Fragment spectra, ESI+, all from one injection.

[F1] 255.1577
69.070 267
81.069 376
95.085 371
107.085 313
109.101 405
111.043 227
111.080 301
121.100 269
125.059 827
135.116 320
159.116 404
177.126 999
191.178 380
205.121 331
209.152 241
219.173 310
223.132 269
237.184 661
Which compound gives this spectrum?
C14H23O4+; most likely C14H22O4 as [M+H]+. No structure assigned. RT 506 s.
Peak assignments: 223.132 C13H19O3+ | 209.152 C13H21O2+ | 205.121 C13H17O2+ | 177.126 C12H17O+ | 159.116 C12H15+ | 135.116 C10H15+ | 125.059 C7H9O2+ | 121.100 C9H13+ | 111.080 C7H11O+ | 111.043 C6H7O2+ | 109.101 C8H13+ | 107.085 C8H11+ | 95.085 C7H11+ | 81.069 C6H9+ | 69.070 C5H9+

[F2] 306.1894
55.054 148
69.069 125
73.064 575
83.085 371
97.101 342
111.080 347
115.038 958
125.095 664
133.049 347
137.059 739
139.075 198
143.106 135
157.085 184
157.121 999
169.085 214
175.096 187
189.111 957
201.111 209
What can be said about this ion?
C14H28NO6+; most likely C14H24O6 as [M+NH4]+. No structure assigned. RT 513 s.
Peak assignments: 201.111 C10H17O4+ | 189.111 C9H17O4+ | 175.096 C8H15O4+ | 157.121 C9H17O2+ | 157.085 C8H13O3+ | 143.106 C8H15O2+ | 139.075 C8H11O2+ | 137.059 C8H9O2+ | 133.049 C5H9O4+ | 125.095 C8H13O+ | 115.038 C5H7O3+ | 111.080 C7H11O+ | 97.101 C7H13+ | 83.085 C6H11+ | 73.064 C4H9O+ | 69.069 C5H9+ | 55.054 C4H7+

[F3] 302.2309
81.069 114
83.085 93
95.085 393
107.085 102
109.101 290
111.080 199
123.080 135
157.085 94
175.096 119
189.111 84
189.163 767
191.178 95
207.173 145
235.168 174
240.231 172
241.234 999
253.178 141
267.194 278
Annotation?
C16H32NO4+; most likely C16H28O4 as [M+NH4]+. No structure assigned. RT 515 s.
Peak assignments: 267.194 C16H27O3+ | 253.178 C15H25O3+ | 240.231 C15H30NO+ | 235.168 C15H23O2+ | 207.173 C14H23O+ | 191.178 C14H23+ | 189.163 C14H21+ | 189.111 C9H17O4+ | 175.096 C8H15O4+ | 157.085 C8H13O3+ | 123.080 C8H11O+ | 111.080 C7H11O+ | 109.101 C8H13+ | 107.085 C8H11+ | 95.085 C7H11+ | 83.085 C6H11+ | 81.069 C6H9+

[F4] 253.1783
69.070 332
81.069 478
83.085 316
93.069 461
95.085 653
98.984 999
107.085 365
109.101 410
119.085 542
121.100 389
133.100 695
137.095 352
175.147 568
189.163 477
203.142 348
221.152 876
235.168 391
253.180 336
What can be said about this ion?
The ion is C15H25O3+. RT 515 s.
Peak assignments: 253.180 C15H25O3+ (precursor) | 235.168 C15H23O2+ | 221.152 C14H21O2+ | 203.142 C14H19O+ | 189.163 C14H21+ | 175.147 C13H19+ | 137.095 C9H13O+ | 133.100 C10H13+ | 121.100 C9H13+ | 119.085 C9H11+ | 109.101 C8H13+ | 107.085 C8H11+ | 95.085 C7H11+ | 93.069 C7H9+ | 83.085 C6H11+ | 81.069 C6H9+ | 69.070 C5H9+

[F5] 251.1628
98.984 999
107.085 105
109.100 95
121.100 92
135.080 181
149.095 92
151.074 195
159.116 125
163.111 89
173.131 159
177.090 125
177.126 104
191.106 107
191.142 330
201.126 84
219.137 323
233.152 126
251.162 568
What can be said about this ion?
C15H23O3+; most likely C15H22O3 as [M+H]+. No structure assigned. RT 516 s.
Peak assignments: 251.162 C15H23O3+ (precursor) | 233.152 C15H21O2+ | 219.137 C14H19O2+ | 201.126 C14H17O+ | 191.142 C13H19O+ | 191.106 C12H15O2+ | 177.126 C12H17O+ | 177.090 C11H13O2+ | 173.131 C13H17+ | 163.111 C11H15O+ | 159.116 C12H15+ | 151.074 C9H11O2+ | 149.095 C10H13O+ | 135.080 C9H11O+ | 121.100 C9H13+ | 109.100 C8H13+ | 107.085 C8H11+

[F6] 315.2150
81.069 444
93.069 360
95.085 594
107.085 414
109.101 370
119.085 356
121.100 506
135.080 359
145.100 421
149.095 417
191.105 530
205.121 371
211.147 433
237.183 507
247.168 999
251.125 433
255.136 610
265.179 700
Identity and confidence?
C17H31O5+; most likely C17H30O5 as [M+H]+. No structure assigned. RT 517 s.
Peak assignments: 265.179 C16H25O3+ | 247.168 C16H23O2+ | 237.183 C15H25O2+ | 211.147 C16H19+ | 149.095 C10H13O+ | 145.100 C11H13+ | 135.080 C9H11O+ | 121.100 C9H13+ | 119.085 C9H11+ | 109.101 C8H13+ | 107.085 C8H11+ | 95.085 C7H11+ | 93.069 C7H9+ | 81.069 C6H9+

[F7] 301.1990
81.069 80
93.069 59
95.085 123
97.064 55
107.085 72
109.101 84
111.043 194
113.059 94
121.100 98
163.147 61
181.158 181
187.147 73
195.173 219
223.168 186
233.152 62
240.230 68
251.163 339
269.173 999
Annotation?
C16H29O5+; most likely C16H28O5 as [M+H]+. No structure assigned. RT 522 s.
Peak assignments: 269.173 C15H25O4+ | 251.163 C15H23O3+ | 233.152 C15H21O2+ | 223.168 C14H23O2+ | 195.173 C13H23O+ | 187.147 C14H19+ | 181.158 C12H21O+ | 163.147 C12H19+ | 121.100 C9H13+ | 113.059 C6H9O2+ | 111.043 C6H7O2+ | 109.101 C8H13+ | 107.085 C8H11+ | 97.064 C6H9O+ | 95.085 C7H11+ | 93.069 C7H9+ | 81.069 C6H9+

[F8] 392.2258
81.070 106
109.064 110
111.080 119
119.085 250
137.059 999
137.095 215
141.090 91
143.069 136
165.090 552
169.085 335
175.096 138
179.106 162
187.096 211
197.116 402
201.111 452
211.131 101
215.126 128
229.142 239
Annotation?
C18H34NO8+; most likely C18H30O8 as [M+NH4]+. No structure assigned. RT 525 s.
Peak assignments: 229.142 C12H21O4+ | 215.126 C11H19O4+ | 211.131 C12H19O3+ | 201.111 C10H17O4+ | 197.116 C11H17O3+ | 187.096 C9H15O4+ | 179.106 C11H15O2+ | 175.096 C8H15O4+ | 169.085 C9H13O3+ | 165.090 C10H13O2+ | 143.069 C7H11O3+ | 141.090 C8H13O2+ | 137.095 C9H13O+ | 137.059 C8H9O2+ | 119.085 C9H11+ | 111.080 C7H11O+ | 109.064 C7H9O+ | 81.070 C6H9+

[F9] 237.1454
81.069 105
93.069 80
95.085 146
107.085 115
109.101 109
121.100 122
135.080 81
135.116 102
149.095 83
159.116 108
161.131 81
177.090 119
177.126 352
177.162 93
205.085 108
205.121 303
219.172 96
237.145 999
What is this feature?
Tentative composition C12H22NaO3+. RT 526 s.
Peak assignments: 237.145 C12H22NaO3+ (precursor) | 177.126 C12H17O+ | 161.131 C12H17+ | 159.116 C12H15+ | 149.095 C10H13O+ | 135.116 C10H15+ | 135.080 C9H11O+ | 121.100 C9H13+ | 109.101 C8H13+ | 107.085 C8H11+ | 95.085 C7H11+ | 93.069 C7H9+ | 81.069 C6H9+

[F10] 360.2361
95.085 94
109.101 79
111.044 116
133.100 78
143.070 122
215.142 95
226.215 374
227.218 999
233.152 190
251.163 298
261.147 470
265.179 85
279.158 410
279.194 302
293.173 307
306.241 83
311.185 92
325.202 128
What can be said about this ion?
The ion is C18H34NO6+. RT 527 s.
Peak assignments: 293.173 C17H25O4+ | 279.194 C17H27O3+ | 279.158 C16H23O4+ | 265.179 C16H25O3+ | 261.147 C16H21O3+ | 251.163 C15H23O3+ | 233.152 C15H21O2+ | 226.215 C14H28NO+ | 215.142 C15H19O+ | 143.070 C7H11O3+ | 133.100 C10H13+ | 111.044 C6H7O2+ | 109.101 C8H13+ | 95.085 C7H11+

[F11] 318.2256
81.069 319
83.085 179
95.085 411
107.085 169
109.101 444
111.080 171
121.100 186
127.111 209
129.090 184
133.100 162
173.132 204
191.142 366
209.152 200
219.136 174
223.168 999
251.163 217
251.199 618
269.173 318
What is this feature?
Tentative composition C16H32NO5+. RT 529 s.
Peak assignments: 269.173 C15H25O4+ | 251.163 C15H23O3+ | 223.168 C14H23O2+ | 219.136 C14H19O2+ | 209.152 C13H21O2+ | 191.142 C13H19O+ | 173.132 C13H17+ | 133.100 C10H13+ | 129.090 C7H13O2+ | 127.111 C8H15O+ | 121.100 C9H13+ | 111.080 C7H11O+ | 109.101 C8H13+ | 107.085 C8H11+ | 95.085 C7H11+ | 83.085 C6H11+ | 81.069 C6H9+

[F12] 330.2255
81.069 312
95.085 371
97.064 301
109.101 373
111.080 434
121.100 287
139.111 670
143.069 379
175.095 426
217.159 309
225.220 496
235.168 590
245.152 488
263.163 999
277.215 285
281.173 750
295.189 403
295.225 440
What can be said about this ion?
Tentative composition C17H32NO5+. RT 529 s.
Peak assignments: 295.189 C17H27O4+ | 281.173 C16H25O4+ | 263.163 C16H23O3+ | 245.152 C16H21O2+ | 235.168 C15H23O2+ | 225.220 C15H29O+ | 175.095 C8H15O4+ | 143.069 C7H11O3+ | 139.111 C9H15O+ | 121.100 C9H13+ | 111.080 C7H11O+ | 109.101 C8H13+ | 97.064 C6H9O+ | 95.085 C7H11+ | 81.069 C6H9+

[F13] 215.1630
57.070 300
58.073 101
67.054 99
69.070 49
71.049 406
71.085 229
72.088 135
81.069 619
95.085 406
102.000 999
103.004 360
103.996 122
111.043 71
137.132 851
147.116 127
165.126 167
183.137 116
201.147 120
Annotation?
C12H23O3+; most likely C12H22O3 as [M+H]+. No structure assigned. RT 530 s.
Peak assignments: 201.147 C11H21O3+ | 183.137 C11H19O2+ | 165.126 C11H17O+ | 147.116 C11H15+ | 137.132 C10H17+ | 111.043 C6H7O2+ | 95.085 C7H11+ | 81.069 C6H9+ | 71.085 C5H11+ | 71.049 C4H7O+ | 69.070 C5H9+ | 67.054 C5H7+ | 57.070 C4H9+

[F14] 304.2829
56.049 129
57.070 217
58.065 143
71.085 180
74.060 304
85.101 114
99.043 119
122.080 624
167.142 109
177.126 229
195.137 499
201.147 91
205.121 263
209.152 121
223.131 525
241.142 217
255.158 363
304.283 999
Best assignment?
Tentative composition C17H38NO3+. RT 532 s.

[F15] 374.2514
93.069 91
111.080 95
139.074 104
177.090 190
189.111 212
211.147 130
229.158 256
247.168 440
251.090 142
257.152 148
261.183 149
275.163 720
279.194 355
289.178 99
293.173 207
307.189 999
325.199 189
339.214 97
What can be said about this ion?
[M+NH4]+ of C19H32O6; a weak lead is dimethyl 6,12-dioxoheptadecanedioate, COC(=O)CCCCC(=O)CCCCCC(=O)CCCCC(=O)OC or something close to it. Class: Fatty Acyls. RT 538 s.
Peak assignments: 339.214 C19H31O5+ | 325.199 C18H29O5+ | 307.189 C18H27O4+ | 293.173 C17H25O4+ | 289.178 C18H25O3+ | 279.194 C17H27O3+ | 275.163 C17H23O3+ | 261.183 C17H25O2+ | 257.152 C17H21O2+ | 247.168 C16H23O2+ | 229.158 C16H21O+ | 211.147 C16H19+ | 189.111 C9H17O4+ | 177.090 C11H13O2+ | 139.074 C8H11O2+ | 111.080 C7H11O+ | 93.069 C7H9+

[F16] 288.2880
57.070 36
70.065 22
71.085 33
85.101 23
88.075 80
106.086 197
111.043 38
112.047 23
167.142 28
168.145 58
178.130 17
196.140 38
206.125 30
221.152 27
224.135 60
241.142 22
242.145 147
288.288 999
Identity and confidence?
The ion is C17H38NO2+. RT 538 s.

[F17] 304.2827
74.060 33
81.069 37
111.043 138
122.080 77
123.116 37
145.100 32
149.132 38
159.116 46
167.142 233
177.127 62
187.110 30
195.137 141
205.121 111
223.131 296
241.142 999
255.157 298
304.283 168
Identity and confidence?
Tentative composition C17H38NO3+. This ion alone may not settle the call. Some main peaks are unassigned, so the spectrum may be mixed. RT 539 s.

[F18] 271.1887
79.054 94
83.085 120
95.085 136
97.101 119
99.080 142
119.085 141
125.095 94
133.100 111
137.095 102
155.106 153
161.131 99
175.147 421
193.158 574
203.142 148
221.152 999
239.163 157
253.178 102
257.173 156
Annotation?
Tentatively the lipid FA 14:2;O2 methyl ester (C15H26O4, [M+H]+). RT 540 s.
Peak assignments: 257.173 C14H25O4+ | 253.178 C15H25O3+ | 239.163 C14H23O3+ | 221.152 C14H21O2+ | 203.142 C14H19O+ | 193.158 C13H21O+ | 175.147 C13H19+ | 161.131 C12H17+ | 155.106 C9H15O2+ | 137.095 C9H13O+ | 133.100 C10H13+ | 125.095 C8H13O+ | 119.085 C9H11+ | 99.080 C6H11O+ | 97.101 C7H13+ | 95.085 C7H11+ | 83.085 C6H11+ | 79.054 C6H7+

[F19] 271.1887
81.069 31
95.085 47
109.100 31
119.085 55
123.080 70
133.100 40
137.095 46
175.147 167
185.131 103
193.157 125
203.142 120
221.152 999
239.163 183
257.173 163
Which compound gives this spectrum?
Tentatively the lipid FA 14:2;O2 methyl ester (C15H26O4, [M+H]+). RT 545 s.
Peak assignments: 257.173 C14H25O4+ | 239.163 C14H23O3+ | 221.152 C14H21O2+ | 203.142 C14H19O+ | 193.157 C13H21O+ | 185.131 C14H17+ | 175.147 C13H19+ | 137.095 C9H13O+ | 123.080 C8H11O+ | 119.085 C9H11+ | 95.085 C7H11+

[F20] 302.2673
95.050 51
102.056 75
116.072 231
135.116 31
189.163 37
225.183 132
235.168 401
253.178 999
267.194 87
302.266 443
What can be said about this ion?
The ion is C17H36NO3+. A better scan would help confirm this. Some main peaks are unassigned, so the spectrum may be mixed. RT 551 s.

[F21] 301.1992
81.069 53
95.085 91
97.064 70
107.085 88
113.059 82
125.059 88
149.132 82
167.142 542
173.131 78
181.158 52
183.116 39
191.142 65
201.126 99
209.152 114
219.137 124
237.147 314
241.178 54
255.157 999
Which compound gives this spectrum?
C16H29O5+; most likely C16H28O5 as [M+H]+. No structure assigned. RT 553 s.
Peak assignments: 255.157 C14H23O4+ | 241.178 C14H25O3+ | 237.147 C14H21O3+ | 219.137 C14H19O2+ | 209.152 C13H21O2+ | 201.126 C14H17O+ | 191.142 C13H19O+ | 181.158 C12H21O+ | 173.131 C13H17+ | 167.142 C11H19O+ | 149.132 C11H17+ | 125.059 C7H9O2+ | 113.059 C6H9O2+ | 107.085 C8H11+ | 97.064 C6H9O+ | 95.085 C7H11+ | 81.069 C6H9+

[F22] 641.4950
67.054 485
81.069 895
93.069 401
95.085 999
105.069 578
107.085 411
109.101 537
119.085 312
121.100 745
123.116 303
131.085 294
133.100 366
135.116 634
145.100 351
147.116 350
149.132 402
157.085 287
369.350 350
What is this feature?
C37H69O8+; most likely C37H68O8 as [M+H]+. No structure assigned. RT 553 s.
Peak assignments: 157.085 C8H13O3+ | 149.132 C11H17+ | 147.116 C11H15+ | 145.100 C11H13+ | 135.116 C10H15+ | 133.100 C10H13+ | 131.085 C10H11+ | 123.116 C9H15+ | 121.100 C9H13+ | 119.085 C9H11+ | 109.101 C8H13+ | 107.085 C8H11+ | 105.069 C8H9+ | 95.085 C7H11+ | 93.069 C7H9+ | 81.069 C6H9+ | 67.054 C5H7+

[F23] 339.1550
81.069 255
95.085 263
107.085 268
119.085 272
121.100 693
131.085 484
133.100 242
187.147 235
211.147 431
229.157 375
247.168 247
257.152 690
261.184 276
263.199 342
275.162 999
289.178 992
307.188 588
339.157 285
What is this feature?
C16H28KO5+; most likely C16H28O5 as [M+K]+. No structure assigned. This ion alone may not settle the call. RT 554 s.
Peak assignments: 339.157 C16H28KO5+ (precursor) | 247.168 C16H23O2+ | 229.157 C16H21O+ | 187.147 C14H19+ | 133.100 C10H13+ | 131.085 C10H11+ | 121.100 C9H13+ | 119.085 C9H11+ | 107.085 C8H11+ | 95.085 C7H11+ | 81.069 C6H9+

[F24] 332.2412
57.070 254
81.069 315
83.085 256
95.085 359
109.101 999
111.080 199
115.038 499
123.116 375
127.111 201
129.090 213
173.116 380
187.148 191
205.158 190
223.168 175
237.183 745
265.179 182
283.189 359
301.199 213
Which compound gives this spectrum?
C17H34NO5+; most likely C17H30O5 as [M+NH4]+. No structure assigned. RT 557 s.
Peak assignments: 301.199 C16H29O5+ | 283.189 C16H27O4+ | 237.183 C15H25O2+ | 223.168 C14H23O2+ | 205.158 C14H21O+ | 187.148 C14H19+ | 173.116 C9H17O3+ | 129.090 C7H13O2+ | 127.111 C8H15O+ | 123.116 C9H15+ | 115.038 C5H7O3+ | 111.080 C7H11O+ | 109.101 C8H13+ | 95.085 C7H11+ | 83.085 C6H11+ | 81.069 C6H9+ | 57.070 C4H9+

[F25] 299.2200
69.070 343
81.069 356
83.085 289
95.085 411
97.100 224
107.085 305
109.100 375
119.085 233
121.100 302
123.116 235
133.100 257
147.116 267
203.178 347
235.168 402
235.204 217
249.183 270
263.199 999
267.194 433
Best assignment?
Tentatively the lipid FA 16:2;O2 methyl ester (C17H30O4, [M+H]+). RT 557 s.
Peak assignments: 267.194 C16H27O3+ | 263.199 C17H27O2+ | 249.183 C16H25O2+ | 235.204 C16H27O+ | 235.168 C15H23O2+ | 203.178 C15H23+ | 147.116 C11H15+ | 133.100 C10H13+ | 123.116 C9H15+ | 121.100 C9H13+ | 119.085 C9H11+ | 109.100 C8H13+ | 107.085 C8H11+ | 97.100 C7H13+ | 95.085 C7H11+ | 83.085 C6H11+ | 81.069 C6H9+ | 69.070 C5H9+

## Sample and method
Source given for the study: environmental samples
Preparation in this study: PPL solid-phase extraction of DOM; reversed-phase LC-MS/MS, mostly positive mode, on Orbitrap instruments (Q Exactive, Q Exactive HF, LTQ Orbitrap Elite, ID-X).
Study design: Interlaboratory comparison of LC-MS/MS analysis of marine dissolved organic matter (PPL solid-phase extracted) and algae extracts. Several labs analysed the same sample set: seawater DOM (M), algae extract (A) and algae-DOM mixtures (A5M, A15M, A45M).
Method: laboratory 30
Extract: PPL solid-phase extraction
Material: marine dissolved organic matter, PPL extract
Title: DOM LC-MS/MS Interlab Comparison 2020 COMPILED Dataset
